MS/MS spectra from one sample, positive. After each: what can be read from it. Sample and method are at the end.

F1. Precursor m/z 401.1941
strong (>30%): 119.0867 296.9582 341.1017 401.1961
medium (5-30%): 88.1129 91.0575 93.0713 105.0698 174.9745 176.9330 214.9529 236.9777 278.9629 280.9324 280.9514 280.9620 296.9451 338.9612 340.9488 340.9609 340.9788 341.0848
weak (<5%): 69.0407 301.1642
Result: Fragments with one fitting formula: 119.0867 C9H11+, 105.0698 C8H9+, 88.1129 C5H14N+. No formula scored well. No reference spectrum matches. RT = 0.6 min

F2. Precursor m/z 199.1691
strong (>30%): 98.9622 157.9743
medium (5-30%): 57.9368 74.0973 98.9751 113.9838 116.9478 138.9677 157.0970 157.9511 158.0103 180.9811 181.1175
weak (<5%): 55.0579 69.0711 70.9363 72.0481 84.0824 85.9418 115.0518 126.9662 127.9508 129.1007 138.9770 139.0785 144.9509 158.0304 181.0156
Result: Ion formula probably C12H23O2+. This spectrum alone may not be enough to confirm it. Much of the strong signal is not assigned to this ion. RT = 1.7 min

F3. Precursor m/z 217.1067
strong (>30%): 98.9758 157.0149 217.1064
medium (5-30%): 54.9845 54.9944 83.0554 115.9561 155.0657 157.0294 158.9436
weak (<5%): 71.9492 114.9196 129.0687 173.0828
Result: Ion formula probably C10H17O5+. This spectrum alone may not be enough to confirm it. Much of the strong signal is not assigned to this ion. RT = 1.4 min

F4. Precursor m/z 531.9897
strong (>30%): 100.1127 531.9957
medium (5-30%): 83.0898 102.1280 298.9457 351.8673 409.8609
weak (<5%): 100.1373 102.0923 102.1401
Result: Fragments with one fitting formula: 102.1280 C6H16N+, 100.1127 C6H14N+. No formula scored well. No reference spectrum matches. RT = 0.8 min

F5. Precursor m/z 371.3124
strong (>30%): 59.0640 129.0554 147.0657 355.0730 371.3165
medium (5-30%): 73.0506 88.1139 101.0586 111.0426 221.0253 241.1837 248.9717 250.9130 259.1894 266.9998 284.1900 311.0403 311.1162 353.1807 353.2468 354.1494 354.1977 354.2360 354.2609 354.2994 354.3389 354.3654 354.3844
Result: Assigned ions: 259.1894 C14H27O4+, 147.0657 C6H11O4+, 129.0554 C6H9O3+, 101.0586 C5H9O2+. Ion C22H43O4+, likely [M+H]+ of C22H42O4; structure open. RT = 2.5 min

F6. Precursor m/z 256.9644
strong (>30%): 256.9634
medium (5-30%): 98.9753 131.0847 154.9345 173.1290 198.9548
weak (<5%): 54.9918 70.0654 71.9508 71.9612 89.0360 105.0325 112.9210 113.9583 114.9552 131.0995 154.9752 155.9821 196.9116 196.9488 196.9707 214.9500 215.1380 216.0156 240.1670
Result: Reads as inorganic or metal-containing ion. Estimated probability 0.80. RT = 1.2 min

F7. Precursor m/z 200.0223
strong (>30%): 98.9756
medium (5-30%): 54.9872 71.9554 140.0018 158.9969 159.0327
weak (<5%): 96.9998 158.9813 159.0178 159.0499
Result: Reads as calcium adduct ion (CaC6H10NO4+). Estimated probability 0.80. RT = 2.8 min

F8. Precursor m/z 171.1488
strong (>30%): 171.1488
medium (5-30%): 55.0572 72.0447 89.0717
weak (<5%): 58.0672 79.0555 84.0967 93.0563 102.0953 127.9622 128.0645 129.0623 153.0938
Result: Ion formula probably C9H19N2O+. This spectrum alone may not be enough to confirm it. Estimated probability 0.65. RT = 1.4 min.
Ranked candidates for C9H18N2O [M+H]+: 3-Cyclohexyl-1,1-dimethylurea, CN(C)C(=O)NC1CCCCC1 32%; other 68%

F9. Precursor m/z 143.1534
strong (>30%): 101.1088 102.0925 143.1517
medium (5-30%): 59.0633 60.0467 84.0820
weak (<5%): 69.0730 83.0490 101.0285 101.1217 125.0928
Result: No formula scored well. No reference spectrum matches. RT = 2.6 min

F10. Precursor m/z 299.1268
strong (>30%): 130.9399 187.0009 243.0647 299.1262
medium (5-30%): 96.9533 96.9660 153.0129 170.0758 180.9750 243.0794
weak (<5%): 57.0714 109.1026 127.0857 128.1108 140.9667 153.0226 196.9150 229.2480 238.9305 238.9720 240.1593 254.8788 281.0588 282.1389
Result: Neutral losses: C4H8 to 243.0647. Ion formula probably C12H28O2PS2+. A better scan would help confirm this. Estimated probability 0.71. RT = 1.2 min

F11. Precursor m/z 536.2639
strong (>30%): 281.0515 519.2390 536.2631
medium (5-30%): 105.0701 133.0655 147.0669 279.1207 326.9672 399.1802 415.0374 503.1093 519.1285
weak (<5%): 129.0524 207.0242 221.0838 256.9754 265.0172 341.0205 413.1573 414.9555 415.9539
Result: Neutral losses: NH3 to 519.2390. Fragments with one fitting formula: 105.0701 C8H9+. No formula scored well. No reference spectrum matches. RT = 1.2 min

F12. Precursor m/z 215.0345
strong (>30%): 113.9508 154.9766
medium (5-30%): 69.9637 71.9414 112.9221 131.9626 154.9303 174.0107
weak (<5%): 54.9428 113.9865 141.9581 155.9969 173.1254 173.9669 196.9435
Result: Reads as inorganic or metal-containing ion. Estimated probability 0.80. RT = 1.2 min

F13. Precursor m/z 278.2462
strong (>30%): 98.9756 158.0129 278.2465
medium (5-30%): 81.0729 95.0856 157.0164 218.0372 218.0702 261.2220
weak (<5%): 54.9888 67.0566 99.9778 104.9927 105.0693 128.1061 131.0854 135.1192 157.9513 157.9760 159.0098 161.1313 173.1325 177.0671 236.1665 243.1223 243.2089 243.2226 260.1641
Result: Assigned ions: 261.2220 C18H29O+, 95.0856 C7H11+. Ion formula probably C18H32NO+. Much of the strong signal is not assigned to this ion. RT = 1.7 min

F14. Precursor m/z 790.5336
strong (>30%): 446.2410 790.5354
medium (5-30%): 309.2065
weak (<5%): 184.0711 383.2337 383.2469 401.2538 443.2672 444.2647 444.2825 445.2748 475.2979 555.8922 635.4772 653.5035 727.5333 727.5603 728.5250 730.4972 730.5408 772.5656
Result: Ion formula probably C45H77NO8P+. A better scan would help confirm this. Estimated probability 0.78. RT = 3.3 min

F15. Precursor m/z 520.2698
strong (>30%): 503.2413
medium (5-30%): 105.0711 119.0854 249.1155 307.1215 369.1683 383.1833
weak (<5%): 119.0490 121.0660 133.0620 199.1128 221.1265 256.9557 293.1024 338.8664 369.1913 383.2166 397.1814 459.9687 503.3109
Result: Neutral losses: NH3 to 503.2413. Ion formula probably C31H38NO6+. Estimated probability 0.58. RT = 1.7 min

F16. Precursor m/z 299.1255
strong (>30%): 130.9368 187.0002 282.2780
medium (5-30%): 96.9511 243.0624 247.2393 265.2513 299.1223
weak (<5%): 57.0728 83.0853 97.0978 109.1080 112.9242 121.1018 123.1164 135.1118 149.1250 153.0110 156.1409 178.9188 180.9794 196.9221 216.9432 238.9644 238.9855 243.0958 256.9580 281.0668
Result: Neutral losses: C4H8 to 243.0624. Ion formula probably C12H28O2PS2+. A better scan would help confirm this. Much of the strong signal is not assigned to this ion. RT = 2.7 min

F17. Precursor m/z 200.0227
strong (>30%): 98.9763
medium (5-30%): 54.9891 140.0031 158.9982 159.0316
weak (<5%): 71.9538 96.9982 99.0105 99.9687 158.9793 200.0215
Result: Reads as calcium adduct ion (CaC6H10NO4+). Estimated probability 0.80. RT = 0.9 min

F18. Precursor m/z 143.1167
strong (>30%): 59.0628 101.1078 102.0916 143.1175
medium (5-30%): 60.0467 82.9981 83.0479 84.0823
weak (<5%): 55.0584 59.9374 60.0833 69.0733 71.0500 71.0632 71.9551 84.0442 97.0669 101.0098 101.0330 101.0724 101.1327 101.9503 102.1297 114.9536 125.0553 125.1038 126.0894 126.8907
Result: Ion formula probably C7H15N2O+. This spectrum alone may not be enough to confirm it. Estimated probability 0.68. RT = 2.3 min

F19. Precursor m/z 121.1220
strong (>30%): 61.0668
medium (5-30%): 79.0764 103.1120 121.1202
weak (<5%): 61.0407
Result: Neutral losses: H2O to 103.1120. Ion formula probably C6H17O2+. Much of the strong signal is not assigned to this ion. RT = 2.1 min

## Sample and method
Species named by the depositors: Homo sapiens
Study: Metabolomics Workbench ST000708 - GNPS - Metabolic effects of weight reduction of very low energy diet vs dietary counseling
